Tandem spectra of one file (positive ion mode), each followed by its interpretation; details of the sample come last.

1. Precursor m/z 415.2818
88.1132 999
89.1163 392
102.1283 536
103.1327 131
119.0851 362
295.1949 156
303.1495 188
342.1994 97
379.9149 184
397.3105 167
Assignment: Small ions: 119.0851 C9H11+, 102.1283 C6H16N+, 88.1132 C5H14N+. Retention time: 1007 s.

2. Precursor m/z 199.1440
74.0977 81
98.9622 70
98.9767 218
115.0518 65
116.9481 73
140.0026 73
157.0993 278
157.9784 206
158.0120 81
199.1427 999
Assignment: Tentative composition C10H19N2O2+. Retention time: 1076 s.

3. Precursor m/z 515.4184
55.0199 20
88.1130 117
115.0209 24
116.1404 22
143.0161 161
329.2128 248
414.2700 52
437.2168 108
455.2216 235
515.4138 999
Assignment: Small ions: 88.1130 C5H14N+. Retention time: 1041 s.

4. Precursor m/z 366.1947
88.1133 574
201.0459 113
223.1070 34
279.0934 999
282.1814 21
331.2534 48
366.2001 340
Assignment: Small ions: 88.1133 C5H14N+. Formula candidates: C25H24N3+ 0.25. Retention time: 986 s.

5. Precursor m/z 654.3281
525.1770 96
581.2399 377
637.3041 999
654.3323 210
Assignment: Tentative composition C33H54NO8P2+. Confidence 0.51. Retention time: 1078 s.
Chance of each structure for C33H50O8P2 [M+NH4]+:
- CC(C)(C)c1ccc(OP2(=O)OCC3(CO2)COP(=O)(Oc2ccc(C(C)(C)C)cc2C(C)(C)C)OC3)c(C(C)(C)C)c1 0.21
- other 0.79
Peaks:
- 654.3323 C33H54NO8P2+ precursor
- 637.3041 C33H51O8P2+
- 581.2399 C29H43O8P2+
- 525.1770 C25H35O8P2+

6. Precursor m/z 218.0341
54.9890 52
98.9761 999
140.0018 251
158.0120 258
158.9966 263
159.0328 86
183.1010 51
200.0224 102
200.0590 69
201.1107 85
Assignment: Probably not a sample metabolite as such: calcium adduct ion, CaC6H12NO5+. Confidence 0.62. Retention time: 1110 s.

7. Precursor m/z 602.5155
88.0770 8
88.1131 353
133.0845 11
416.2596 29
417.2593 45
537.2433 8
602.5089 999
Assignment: Small ions: 88.1131 C5H14N+. Formula candidates: C38H68NO4+ 0.26. Retention time: 1021 s.

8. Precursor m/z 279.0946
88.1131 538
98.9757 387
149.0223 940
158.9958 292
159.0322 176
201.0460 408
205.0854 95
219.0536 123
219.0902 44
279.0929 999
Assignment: Ion formula C18H16OP+; adduct and structure open. Some main peaks are unassigned, so the spectrum may be mixed. Retention time: 1011 s.

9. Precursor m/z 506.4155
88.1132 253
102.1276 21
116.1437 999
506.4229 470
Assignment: Small ions: 116.1437 C7H18N+, 88.1132 C5H14N+. Retention time: 964 s.

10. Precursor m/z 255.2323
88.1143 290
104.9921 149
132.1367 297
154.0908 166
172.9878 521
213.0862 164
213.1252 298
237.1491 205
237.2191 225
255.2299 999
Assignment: No confident match or formula. Retention time: 950 s.

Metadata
Organism or sample type: Homo sapiens
Method: positive mode
Clinical group: control (non-SIDS death)
Material: postmortem serum
Project: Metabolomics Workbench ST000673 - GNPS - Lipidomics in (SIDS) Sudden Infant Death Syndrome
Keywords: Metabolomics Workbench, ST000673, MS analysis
